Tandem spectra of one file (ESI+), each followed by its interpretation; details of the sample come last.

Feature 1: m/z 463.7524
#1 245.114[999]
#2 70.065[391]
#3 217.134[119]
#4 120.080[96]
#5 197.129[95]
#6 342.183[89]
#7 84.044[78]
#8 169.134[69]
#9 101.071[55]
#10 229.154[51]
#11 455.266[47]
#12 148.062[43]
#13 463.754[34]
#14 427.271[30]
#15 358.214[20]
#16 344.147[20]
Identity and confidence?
Small ions: 101.071 C4H9N2O+, 70.065 C4H8N+. Commonly read as 70.065 (proline immonium), though other structures fit. Retention time: 5.2 min.

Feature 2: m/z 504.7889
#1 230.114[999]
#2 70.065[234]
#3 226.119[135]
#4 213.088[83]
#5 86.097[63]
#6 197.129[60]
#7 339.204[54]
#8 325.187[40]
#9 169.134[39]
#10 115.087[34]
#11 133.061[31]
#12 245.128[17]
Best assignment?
Small ions: 86.097 C5H12N+, 70.065 C4H8N+. Commonly read as 70.065 (proline immonium), though other structures fit. Retention time: 5.2 min.

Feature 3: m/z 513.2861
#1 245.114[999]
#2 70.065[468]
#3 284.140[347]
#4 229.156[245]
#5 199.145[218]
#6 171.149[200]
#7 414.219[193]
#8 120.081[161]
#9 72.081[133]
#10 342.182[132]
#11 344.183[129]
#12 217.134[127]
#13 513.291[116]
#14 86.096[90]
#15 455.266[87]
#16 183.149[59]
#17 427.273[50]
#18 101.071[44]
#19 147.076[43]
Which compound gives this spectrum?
Small ions: 86.096 C5H12N+, 72.081 C4H10N+, 70.065 C4H8N+. Commonly read as 70.065 (proline immonium), though other structures fit. Retention time: 5.2 min.

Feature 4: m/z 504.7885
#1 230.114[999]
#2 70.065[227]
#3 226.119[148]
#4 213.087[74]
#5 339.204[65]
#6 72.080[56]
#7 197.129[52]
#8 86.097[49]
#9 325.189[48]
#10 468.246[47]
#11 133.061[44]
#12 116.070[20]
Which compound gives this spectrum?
Small ions: 72.080 C4H10N+, 70.065 C4H8N+. Commonly read as 70.065 (proline immonium), though other structures fit. Retention time: 5.2 min.

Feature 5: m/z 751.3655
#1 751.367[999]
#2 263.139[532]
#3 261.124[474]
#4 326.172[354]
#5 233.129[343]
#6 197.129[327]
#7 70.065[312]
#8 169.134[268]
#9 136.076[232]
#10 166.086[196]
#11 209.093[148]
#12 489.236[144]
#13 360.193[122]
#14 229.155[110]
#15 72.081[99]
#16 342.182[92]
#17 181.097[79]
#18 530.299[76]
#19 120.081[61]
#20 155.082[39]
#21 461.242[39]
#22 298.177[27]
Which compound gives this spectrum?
[M+H]+ of C38H50N6O10; probably CC(C)C(NC(=O)C1CCCN1C(=O)C(N)Cc1ccc(O)cc1)C(=O)NC(CCC(=O)O)C(=O)N1CCCC1C(=O)NC(Cc1ccccc1)C(=O)O or a near isomer. Estimated probability 0.71. Retention time: 5.2 min.
Peak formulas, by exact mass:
  70.065 = C4H8N+
  72.081 = C4H10N+
  120.081 = C8H10N+
  136.076 = C8H10NO+
  155.082 = C7H11N2O2+
  166.086 = C9H12NO2+
  169.134 = C9H17N2O+
  181.097 = C9H13N2O2+
  197.129 = C10H17N2O2+
  209.093 = C10H13N2O3+
  229.155 = C11H21N2O3+
  233.129 = C13H17N2O2+
  261.124 = C14H17N2O3+
  263.139 = C14H19N2O3+
  751.367 = C38H51N6O10+ precursor
Ranked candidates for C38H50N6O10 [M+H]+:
  CC(C)C(NC(=O)C1CCCN1C(=O)C(N)Cc1ccc(O)cc1)C(=O)NC(CCC(=O)O)C(=O)N1CCCC1C(=O)NC(Cc1ccccc1)C(=O)O (0.71)
  CC(C)C(NC(=O)C(N)Cc1ccc(O)cc1)C(=O)N1CCCC1C(=O)NC(CCC(=O)O)C(=O)N1CCCC1C(=O)NC(Cc1ccccc1)C(=O)O (0.04)
  not listed (0.25)

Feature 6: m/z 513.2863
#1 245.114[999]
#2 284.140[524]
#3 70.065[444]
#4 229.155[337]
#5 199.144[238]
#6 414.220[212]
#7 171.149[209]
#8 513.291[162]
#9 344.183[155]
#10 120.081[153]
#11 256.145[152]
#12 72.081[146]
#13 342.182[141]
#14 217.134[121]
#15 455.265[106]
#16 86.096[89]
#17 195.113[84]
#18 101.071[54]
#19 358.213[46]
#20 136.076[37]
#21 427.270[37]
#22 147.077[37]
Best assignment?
Small ions: 120.081 C8H10N+, 101.071 C4H9N2O+, 86.096 C5H12N+, 72.081 C4H10N+, 70.065 C4H8N+. Commonly read as 120.081 (phenylalanine immonium), 70.065 (proline immonium), though other structures fit. Retention time: 5.2 min.

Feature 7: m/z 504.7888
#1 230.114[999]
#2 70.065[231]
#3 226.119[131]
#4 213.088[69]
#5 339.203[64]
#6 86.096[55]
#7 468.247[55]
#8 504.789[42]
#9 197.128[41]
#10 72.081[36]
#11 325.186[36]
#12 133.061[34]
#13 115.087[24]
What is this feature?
Small ions: 86.096 C5H12N+, 70.065 C4H8N+. Commonly read as 70.065 (proline immonium), though other structures fit. Retention time: 5.2 min.

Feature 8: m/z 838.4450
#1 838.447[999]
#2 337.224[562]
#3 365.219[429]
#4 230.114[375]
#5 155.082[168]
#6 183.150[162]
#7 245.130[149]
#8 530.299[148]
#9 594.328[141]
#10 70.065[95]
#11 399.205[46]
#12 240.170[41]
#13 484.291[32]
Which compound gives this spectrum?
Ion C41H60N9O10+, likely [M+H]+ of C41H59N9O10; structure open. Likely class: Peptidomimetics. Estimated probability 0.87. Retention time: 5.2 min.
Peak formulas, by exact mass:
  70.065 = C4H8N+
  155.082 = C7H11N2O2+
  838.447 = C41H60N9O10+ precursor
Ranked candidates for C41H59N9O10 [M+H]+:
  CCC(C)C(NC(=O)C1CCCN1C(=O)CNC(=O)C1CCCN1C(=O)C(Cc1ccccc1)NC(=O)C1CCCN1)C(=O)N1CCCC1C(=O)NC(CC(N)=O)C(=O)O (0.43)
  CC(C)CC(NC(=O)C1CCCN1C(=O)CNC(=O)C1CCCN1C(=O)C(Cc1ccccc1)NC(=O)C1CCCN1)C(=O)N1CCCC1C(=O)NC(CC(N)=O)C(=O)O (in silico) (0.03)
  not listed (0.54)

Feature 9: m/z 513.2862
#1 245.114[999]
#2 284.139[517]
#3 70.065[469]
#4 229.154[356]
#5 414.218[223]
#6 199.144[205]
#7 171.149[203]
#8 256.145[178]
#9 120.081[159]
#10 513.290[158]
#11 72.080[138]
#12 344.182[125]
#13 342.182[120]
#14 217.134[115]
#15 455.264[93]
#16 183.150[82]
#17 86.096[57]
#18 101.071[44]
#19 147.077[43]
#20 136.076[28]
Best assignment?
Best ion formula, uncertain: C26H37N6O5+. This spectrum alone may not be enough to confirm it. Estimated probability 0.54. Retention time: 5.2 min.
Peak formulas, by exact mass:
  70.065 = C4H8N+
  72.080 = C4H10N+
  86.096 = C5H12N+
  101.071 = C4H9N2O+
  120.081 = C8H10N+
  147.077 = C5H11N2O3+
  171.149 = C9H19N2O+
  199.144 = C10H19N2O2+
  217.134 = C13H17N2O+
  229.154 = C11H21N2O3+
  256.145 = C15H18N3O+
  284.139 = C16H18N3O2+
  344.182 = C20H26NO4+
  455.264 = C25H35N4O4+ loss of CH2N2O
Ranked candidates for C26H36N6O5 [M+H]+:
  Angiotensin I/II (5-8), CCC(C)C(N)C(=O)NC(Cc1cnc[nH]1)C(=O)N1CCCC1C(=O)NC(Cc1ccccc1)C(=O)O (0.24)
  not listed (0.76)

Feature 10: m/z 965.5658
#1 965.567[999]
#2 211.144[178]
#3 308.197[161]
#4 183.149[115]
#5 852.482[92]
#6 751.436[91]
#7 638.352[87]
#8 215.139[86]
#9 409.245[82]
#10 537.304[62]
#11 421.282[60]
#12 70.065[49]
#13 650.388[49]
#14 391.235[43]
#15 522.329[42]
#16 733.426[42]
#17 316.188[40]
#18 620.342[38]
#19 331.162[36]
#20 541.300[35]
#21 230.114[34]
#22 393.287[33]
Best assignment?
Tentatively CCC(C)C(N)C(=O)N1CCCC1C(=O)N1CCCC1C(=O)NC(CC(C)C)C(=O)NC(C(=O)NC(CCC(N)=O)C(=O)NC(C(=O)N1CCCC1C(=O)NC(C(=O)O)C(C)C)C(C)O)C(C)O or a related isomer (C45H76N10O13, [M+H]+). Likely class: Polypeptides. Estimated probability 0.50. Retention time: 5.2 min.
Peak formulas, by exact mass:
  70.065 = C4H8N+
  211.144 = C11H19N2O2+
  215.139 = C10H19N2O3+
  308.197 = C16H26N3O3+
  965.567 = C45H77N10O13+ precursor
Ranked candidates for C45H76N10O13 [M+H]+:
  CCC(C)C(N)C(=O)N1CCCC1C(=O)N1CCCC1C(=O)NC(CC(C)C)C(=O)NC(C(=O)NC(CCC(N)=O)C(=O)NC(C(=O)N1CCCC1C(=O)NC(C(=O)O)C(C)C)C(C)O)C(C)O (0.50)
  not listed (0.50)

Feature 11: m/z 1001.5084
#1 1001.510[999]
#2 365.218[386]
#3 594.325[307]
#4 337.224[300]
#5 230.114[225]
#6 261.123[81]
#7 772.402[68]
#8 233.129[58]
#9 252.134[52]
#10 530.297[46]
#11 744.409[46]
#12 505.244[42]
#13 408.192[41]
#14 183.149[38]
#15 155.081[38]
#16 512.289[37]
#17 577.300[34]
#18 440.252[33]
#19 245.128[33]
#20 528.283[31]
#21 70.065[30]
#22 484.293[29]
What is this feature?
Tentatively CCC(C)C(NC(=O)C1CCCN1C(=O)CNC(=O)C1CCCN1C(=O)C(Cc1ccccc1)NC(=O)C1CCCN1C(=O)C(N)Cc1ccc(O)cc1)C(=O)N1CCCC1C(=O)NC(CC(N)=O)C(=O)O or a related isomer (C50H68N10O12, [M+H]+). Likely class: Carboxylic acids and derivatives. Estimated probability 0.51. Retention time: 5.2 min.
Peak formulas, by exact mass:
  70.065 = C4H8N+
  155.081 = C7H11N2O2+
  233.129 = C13H17N2O2+
  252.134 = C12H18N3O3+
  261.123 = C14H17N2O3+
  1001.510 = C50H69N10O12+ precursor
Ranked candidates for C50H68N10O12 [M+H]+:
  CCC(C)C(NC(=O)C1CCCN1C(=O)CNC(=O)C1CCCN1C(=O)C(Cc1ccccc1)NC(=O)C1CCCN1C(=O)C(N)Cc1ccc(O)cc1)C(=O)N1CCCC1C(=O)NC(CC(N)=O)C(=O)O (0.38)
  not listed (0.62)

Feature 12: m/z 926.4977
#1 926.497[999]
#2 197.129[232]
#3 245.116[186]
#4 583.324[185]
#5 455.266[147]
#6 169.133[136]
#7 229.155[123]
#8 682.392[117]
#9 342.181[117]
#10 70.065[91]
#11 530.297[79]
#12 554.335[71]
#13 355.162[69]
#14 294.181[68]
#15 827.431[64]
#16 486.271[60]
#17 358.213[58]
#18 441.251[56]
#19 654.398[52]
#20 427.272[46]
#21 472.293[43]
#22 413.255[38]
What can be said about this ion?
Best ion formula, uncertain: C45H68N9O12+. Estimated probability 0.70. Retention time: 5.2 min.
Peak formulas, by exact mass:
  70.065 = C4H8N+
  169.133 = C9H17N2O+
  197.129 = C10H17N2O2+
  229.155 = C11H21N2O3+
  827.431 = C40H59N8O11+ loss of C5H9NO
  926.497 = C45H68N9O12+ precursor
Ranked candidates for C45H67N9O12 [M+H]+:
  CCC(C)C(NC(=O)C(Cc1ccccc1)NC(=O)C1CCCN1C(=O)C1CCCN1C(=O)C(N)C(C)C)C(=O)NC(CCC(N)=O)C(=O)N1CCCC1C(=O)NC(CCC(=O)O)C(=O)O (0.11)
  CC(C)CC(NC(=O)C(Cc1ccccc1)NC(=O)C1CCCN1C(=O)C1CCCN1C(=O)C(N)C(C)C)C(=O)NC(CCC(N)=O)C(=O)N1CCCC1C(=O)NC(CCC(=O)O)C(=O)O (in silico) (0.03)
  not listed (0.86)

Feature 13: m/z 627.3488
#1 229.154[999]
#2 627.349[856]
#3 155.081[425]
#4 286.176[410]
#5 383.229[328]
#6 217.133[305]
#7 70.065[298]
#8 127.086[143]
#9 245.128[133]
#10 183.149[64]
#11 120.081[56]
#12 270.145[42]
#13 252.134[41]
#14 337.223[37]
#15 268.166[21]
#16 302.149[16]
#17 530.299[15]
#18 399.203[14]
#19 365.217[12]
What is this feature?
[M+H]+ of C32H46N6O7; probably Isoleucine, L-prolyl-phenylalanyl-prolylglycyl-prolyl-, CCC(C)C(NC(=O)C1CCCN1C(=O)CNC(=O)C1CCCN1C(=O)C(Cc1ccccc1)NC(=O)C1CCCN1)C(=O)O or a near isomer. Likely class: Polypeptides. Estimated probability 0.71. Retention time: 5.3 min.
Peak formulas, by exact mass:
  70.065 = C4H8N+
  120.081 = C8H10N+
  127.086 = C6H11N2O+
  155.081 = C7H11N2O2+
  217.133 = C13H17N2O+
  229.154 = C11H21N2O3+
  245.128 = C14H17N2O2+
  252.134 = C12H18N3O3+
  270.145 = C12H20N3O4+
  286.176 = C13H24N3O4+
  627.349 = C32H47N6O7+ precursor
Ranked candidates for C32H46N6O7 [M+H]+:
  Isoleucine, L-prolyl-phenylalanyl-prolylglycyl-prolyl-, CCC(C)C(NC(=O)C1CCCN1C(=O)CNC(=O)C1CCCN1C(=O)C(Cc1ccccc1)NC(=O)C1CCCN1)C(=O)O (0.71)
  CC(C)CC(NC(=O)C1CCCN1C(=O)CNC(=O)C1CCCN1C(=O)C(Cc1ccccc1)NC(=O)C1CCCN1)C(=O)O (in silico) (0.03)
  not listed (0.26)

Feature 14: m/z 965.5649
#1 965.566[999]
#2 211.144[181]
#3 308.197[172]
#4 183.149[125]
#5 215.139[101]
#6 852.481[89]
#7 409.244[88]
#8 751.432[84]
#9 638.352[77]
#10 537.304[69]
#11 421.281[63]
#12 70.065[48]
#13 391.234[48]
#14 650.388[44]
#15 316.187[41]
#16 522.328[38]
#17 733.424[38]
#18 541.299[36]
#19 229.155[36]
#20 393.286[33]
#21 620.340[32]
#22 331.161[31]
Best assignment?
Tentatively CCC(C)C(N)C(=O)N1CCCC1C(=O)N1CCCC1C(=O)NC(CC(C)C)C(=O)NC(C(=O)NC(CCC(N)=O)C(=O)NC(C(=O)N1CCCC1C(=O)NC(C(=O)O)C(C)C)C(C)O)C(C)O or a related isomer (C45H76N10O13, [M+H]+). Likely class: Polypeptides. Estimated probability 0.50. Retention time: 5.3 min.
Peak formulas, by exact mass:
  70.065 = C4H8N+
  211.144 = C11H19N2O2+
  215.139 = C10H19N2O3+
  229.155 = C11H21N2O3+
  965.566 = C45H77N10O13+ precursor
Ranked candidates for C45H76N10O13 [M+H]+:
  CCC(C)C(N)C(=O)N1CCCC1C(=O)N1CCCC1C(=O)NC(CC(C)C)C(=O)NC(C(=O)NC(CCC(N)=O)C(=O)NC(C(=O)N1CCCC1C(=O)NC(C(=O)O)C(C)C)C(C)O)C(C)O (0.50)
  not listed (0.50)

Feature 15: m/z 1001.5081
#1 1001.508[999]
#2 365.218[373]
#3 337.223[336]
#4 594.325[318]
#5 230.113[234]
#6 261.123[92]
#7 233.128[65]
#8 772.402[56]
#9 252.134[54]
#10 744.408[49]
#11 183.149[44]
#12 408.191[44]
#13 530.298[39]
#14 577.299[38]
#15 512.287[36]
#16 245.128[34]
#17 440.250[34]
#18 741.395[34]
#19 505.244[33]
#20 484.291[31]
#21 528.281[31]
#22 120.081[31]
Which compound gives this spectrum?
Tentatively CCC(C)C(NC(=O)C1CCCN1C(=O)CNC(=O)C1CCCN1C(=O)C(Cc1ccccc1)NC(=O)C1CCCN1C(=O)C(N)Cc1ccc(O)cc1)C(=O)N1CCCC1C(=O)NC(CC(N)=O)C(=O)O or a related isomer (C50H68N10O12, [M+H]+). Likely class: Carboxylic acids and derivatives. Estimated probability 0.51. Retention time: 5.3 min.
Peak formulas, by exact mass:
  120.081 = C8H10N+
  233.128 = C13H17N2O2+
  252.134 = C12H18N3O3+
  261.123 = C14H17N2O3+
  1001.508 = C50H69N10O12+ precursor
Ranked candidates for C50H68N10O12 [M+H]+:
  CCC(C)C(NC(=O)C1CCCN1C(=O)CNC(=O)C1CCCN1C(=O)C(Cc1ccccc1)NC(=O)C1CCCN1C(=O)C(N)Cc1ccc(O)cc1)C(=O)N1CCCC1C(=O)NC(CC(N)=O)C(=O)O (0.38)
  not listed (0.62)

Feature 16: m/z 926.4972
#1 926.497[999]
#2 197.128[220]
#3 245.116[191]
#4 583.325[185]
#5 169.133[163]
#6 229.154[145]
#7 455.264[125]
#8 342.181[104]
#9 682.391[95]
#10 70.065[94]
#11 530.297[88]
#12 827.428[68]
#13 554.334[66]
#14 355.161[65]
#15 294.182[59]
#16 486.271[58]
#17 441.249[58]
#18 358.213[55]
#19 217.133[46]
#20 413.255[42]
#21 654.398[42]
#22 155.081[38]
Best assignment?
Best ion formula, uncertain: C45H68N9O12+. Estimated probability 0.59. Retention time: 5.3 min.
Peak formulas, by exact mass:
  70.065 = C4H8N+
  155.081 = C7H11N2O2+
  169.133 = C9H17N2O+
  197.128 = C10H17N2O2+
  217.133 = C13H17N2O+
  229.154 = C11H21N2O3+
  294.182 = C15H24N3O3+
  827.428 = C40H59N8O11+ loss of C5H9NO
  926.497 = C45H68N9O12+ precursor

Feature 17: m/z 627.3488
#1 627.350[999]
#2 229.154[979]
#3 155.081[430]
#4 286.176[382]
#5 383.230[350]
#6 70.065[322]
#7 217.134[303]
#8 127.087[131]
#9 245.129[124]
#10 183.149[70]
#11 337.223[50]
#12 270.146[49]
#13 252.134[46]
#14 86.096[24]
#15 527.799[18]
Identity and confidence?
[M+H]+ of C32H46N6O7; probably Isoleucine, L-prolyl-phenylalanyl-prolylglycyl-prolyl-, CCC(C)C(NC(=O)C1CCCN1C(=O)CNC(=O)C1CCCN1C(=O)C(Cc1ccccc1)NC(=O)C1CCCN1)C(=O)O or a near isomer. Likely class: Polypeptides. Estimated probability 0.71. Retention time: 5.3 min.
Peak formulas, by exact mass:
  70.065 = C4H8N+
  127.087 = C6H11N2O+
  155.081 = C7H11N2O2+
  217.134 = C13H17N2O+
  229.154 = C11H21N2O3+
  245.129 = C14H17N2O2+
  252.134 = C12H18N3O3+
  270.146 = C12H20N3O4+
  286.176 = C13H24N3O4+
  627.350 = C32H47N6O7+ precursor
Ranked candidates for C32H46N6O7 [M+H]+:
  Isoleucine, L-prolyl-phenylalanyl-prolylglycyl-prolyl-, CCC(C)C(NC(=O)C1CCCN1C(=O)CNC(=O)C1CCCN1C(=O)C(Cc1ccccc1)NC(=O)C1CCCN1)C(=O)O (0.71)
  CC(C)CC(NC(=O)C1CCCN1C(=O)CNC(=O)C1CCCN1C(=O)C(Cc1ccccc1)NC(=O)C1CCCN1)C(=O)O (in silico) (0.03)
  not listed (0.26)

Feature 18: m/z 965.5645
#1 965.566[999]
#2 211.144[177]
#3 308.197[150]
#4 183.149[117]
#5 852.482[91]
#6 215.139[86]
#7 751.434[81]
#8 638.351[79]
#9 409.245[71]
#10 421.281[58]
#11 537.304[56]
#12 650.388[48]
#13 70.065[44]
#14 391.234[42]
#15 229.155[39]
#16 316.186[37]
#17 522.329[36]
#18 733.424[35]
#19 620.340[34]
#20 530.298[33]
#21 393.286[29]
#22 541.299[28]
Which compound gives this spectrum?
Ion C45H77N10O13+, likely [M+H]+ of C45H76N10O13; structure open. Likely class: Polypeptides. Estimated probability 0.85. Retention time: 5.3 min.
Peak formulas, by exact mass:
  70.065 = C4H8N+
  211.144 = C11H19N2O2+
  215.139 = C10H19N2O3+
  229.155 = C11H21N2O3+
  965.566 = C45H77N10O13+ precursor
Ranked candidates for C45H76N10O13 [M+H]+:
  CCC(C)C(N)C(=O)N1CCCC1C(=O)N1CCCC1C(=O)NC(CC(C)C)C(=O)NC(C(=O)NC(CCC(N)=O)C(=O)NC(C(=O)N1CCCC1C(=O)NC(C(=O)O)C(C)C)C(C)O)C(C)O (0.51)
  not listed (0.49)

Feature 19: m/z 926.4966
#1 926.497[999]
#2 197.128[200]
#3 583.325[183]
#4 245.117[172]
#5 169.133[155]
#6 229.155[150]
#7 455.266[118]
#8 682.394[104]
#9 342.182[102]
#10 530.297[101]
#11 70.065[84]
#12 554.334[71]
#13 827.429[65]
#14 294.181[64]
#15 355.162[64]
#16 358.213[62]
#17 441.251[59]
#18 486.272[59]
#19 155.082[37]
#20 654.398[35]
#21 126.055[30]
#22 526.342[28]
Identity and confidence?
Best ion formula, uncertain: C45H68N9O12+. Estimated probability 0.59. Retention time: 5.3 min.
Peak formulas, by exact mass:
  70.065 = C4H8N+
  126.055 = C6H8NO2+
  155.082 = C7H11N2O2+
  169.133 = C9H17N2O+
  197.128 = C10H17N2O2+
  229.155 = C11H21N2O3+
  294.181 = C15H24N3O3+
  827.429 = C40H59N8O11+ loss of C5H9NO
  926.497 = C45H68N9O12+ precursor

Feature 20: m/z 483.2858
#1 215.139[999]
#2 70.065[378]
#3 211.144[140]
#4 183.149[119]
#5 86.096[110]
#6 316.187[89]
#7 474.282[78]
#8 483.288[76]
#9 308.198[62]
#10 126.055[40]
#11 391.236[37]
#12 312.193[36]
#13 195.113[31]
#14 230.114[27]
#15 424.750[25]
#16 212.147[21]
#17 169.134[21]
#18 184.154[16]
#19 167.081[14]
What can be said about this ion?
Small ions: 86.096 C5H12N+, 70.065 C4H8N+. Commonly read as 70.065 (proline immonium), though other structures fit. Retention time: 5.3 min.

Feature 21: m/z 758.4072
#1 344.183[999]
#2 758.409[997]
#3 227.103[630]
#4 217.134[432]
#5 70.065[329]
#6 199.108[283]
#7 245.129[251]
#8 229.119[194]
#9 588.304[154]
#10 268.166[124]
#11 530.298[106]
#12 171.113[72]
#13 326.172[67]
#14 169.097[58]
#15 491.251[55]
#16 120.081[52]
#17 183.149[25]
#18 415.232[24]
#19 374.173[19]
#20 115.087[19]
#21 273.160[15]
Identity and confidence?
Ion C37H56N7O10+, likely [M+H]+ of C37H55N7O10; structure open. Estimated probability 0.81. Retention time: 5.3 min.
Peak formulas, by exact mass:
  70.065 = C4H8N+
  120.081 = C8H10N+
  169.097 = C8H13N2O2+
  171.113 = C8H15N2O2+
  199.108 = C9H15N2O3+
  217.134 = C13H17N2O+
  245.129 = C14H17N2O2+
  268.166 = C13H22N3O3+
  758.409 = C37H56N7O10+ precursor
Ranked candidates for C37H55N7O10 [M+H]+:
  CC(NC(=O)C(N)C(C)C)C(=O)N1CCCC1C(=O)NC(Cc1ccccc1)C(=O)N1CCCC1C(=O)NC(CCC(=O)O)C(=O)NC(C(=O)O)C(C)C (in silico) (0.15)
  not listed (0.85)

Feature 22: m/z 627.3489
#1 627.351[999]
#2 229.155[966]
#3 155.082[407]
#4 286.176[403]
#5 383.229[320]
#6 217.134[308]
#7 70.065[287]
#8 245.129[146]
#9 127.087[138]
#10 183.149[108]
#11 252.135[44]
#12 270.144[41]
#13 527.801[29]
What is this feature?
[M+H]+ of C32H46N6O7; probably Isoleucine, L-prolyl-phenylalanyl-prolylglycyl-prolyl-, CCC(C)C(NC(=O)C1CCCN1C(=O)CNC(=O)C1CCCN1C(=O)C(Cc1ccccc1)NC(=O)C1CCCN1)C(=O)O or a near isomer. Likely class: Polypeptides. Estimated probability 0.71. Retention time: 5.3 min.
Peak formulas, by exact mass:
  70.065 = C4H8N+
  127.087 = C6H11N2O+
  155.082 = C7H11N2O2+
  217.134 = C13H17N2O+
  229.155 = C11H21N2O3+
  245.129 = C14H17N2O2+
  252.135 = C12H18N3O3+
  270.144 = C12H20N3O4+
  286.176 = C13H24N3O4+
  627.351 = C32H47N6O7+ precursor
Ranked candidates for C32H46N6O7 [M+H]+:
  Isoleucine, L-prolyl-phenylalanyl-prolylglycyl-prolyl-, CCC(C)C(NC(=O)C1CCCN1C(=O)CNC(=O)C1CCCN1C(=O)C(Cc1ccccc1)NC(=O)C1CCCN1)C(=O)O (0.71)
  CC(C)CC(NC(=O)C1CCCN1C(=O)CNC(=O)C1CCCN1C(=O)C(Cc1ccccc1)NC(=O)C1CCCN1)C(=O)O (in silico) (0.03)
  not listed (0.26)

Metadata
Organism: Burkholderia multivorans
Instrument: impact II
Extract: solid-phase extraction
Time: 24 h
Medium: LB
Strain: CF1
Study: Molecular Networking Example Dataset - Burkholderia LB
